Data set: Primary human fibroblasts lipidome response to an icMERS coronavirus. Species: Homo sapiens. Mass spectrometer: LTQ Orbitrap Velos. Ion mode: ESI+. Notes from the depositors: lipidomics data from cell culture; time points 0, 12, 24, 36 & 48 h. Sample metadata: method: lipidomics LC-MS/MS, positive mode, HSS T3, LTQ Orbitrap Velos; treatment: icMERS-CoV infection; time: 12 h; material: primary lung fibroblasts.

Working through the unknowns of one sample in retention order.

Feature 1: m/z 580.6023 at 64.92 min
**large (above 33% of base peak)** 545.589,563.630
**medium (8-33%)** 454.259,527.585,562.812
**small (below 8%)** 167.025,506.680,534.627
Ion formula probably C38H78NO2+. Confidence 0.57.

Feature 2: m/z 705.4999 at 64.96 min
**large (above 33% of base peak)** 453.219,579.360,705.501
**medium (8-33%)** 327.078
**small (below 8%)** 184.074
Ion formula probably C45H70O4P+. This scan alone may not settle the call. Confidence 0.69.
Peak formulas, by exact mass: 327.078 = C18H16O4P+; 453.219 = C27H34O4P+; 579.360 = C36H52O4P+; 705.501 = C45H70O4P+ (precursor)
Structure candidates for C45H69O4P [M+H]+, most likely first: 0.05 tris(4-nonylphenyl) phosphate, CCCCCCCCCc1ccc(OP(=O)(Oc2ccc(CCCCCCCCC)cc2)Oc2ccc(CCCCCCCCC)cc2)cc1; 0.05 tris(2-nonylphenyl) phosphate, CCCCCCCCCc1ccccc1OP(=O)(Oc1ccccc1CCCCCCCCC)Oc1ccccc1CCCCCCCCC; 0.90 something else

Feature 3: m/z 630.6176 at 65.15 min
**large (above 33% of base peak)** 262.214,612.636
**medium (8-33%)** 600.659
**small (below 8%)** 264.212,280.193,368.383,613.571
Ion formula C42H80NO2+; adduct and structure open. This scan alone may not settle the call. Some main peaks are unassigned, so the spectrum may be mixed.

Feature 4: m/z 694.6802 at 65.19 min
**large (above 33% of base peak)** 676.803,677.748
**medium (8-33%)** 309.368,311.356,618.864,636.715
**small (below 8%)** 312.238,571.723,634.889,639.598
Likely inorganic or metal-containing ion. Confidence 0.65.

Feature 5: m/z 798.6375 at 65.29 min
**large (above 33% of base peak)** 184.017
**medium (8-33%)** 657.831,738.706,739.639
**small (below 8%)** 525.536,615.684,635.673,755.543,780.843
Ion formula probably C46H89NO7P+.

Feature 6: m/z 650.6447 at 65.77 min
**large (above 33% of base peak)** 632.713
Ion formula probably C42H84NO3+. Some main peaks are unassigned, so the spectrum may be mixed.

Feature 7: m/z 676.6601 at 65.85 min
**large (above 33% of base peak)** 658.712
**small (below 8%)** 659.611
Ion formula probably C44H86NO3+. Some main peaks are unassigned, so the spectrum may be mixed.

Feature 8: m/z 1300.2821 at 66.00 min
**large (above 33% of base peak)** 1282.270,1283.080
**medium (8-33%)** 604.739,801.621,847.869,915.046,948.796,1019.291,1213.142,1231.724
Ion formula probably C84H167N2O6+. Another ion of the same compound would help confirm this. Some main peaks are unassigned, so the spectrum may be mixed.
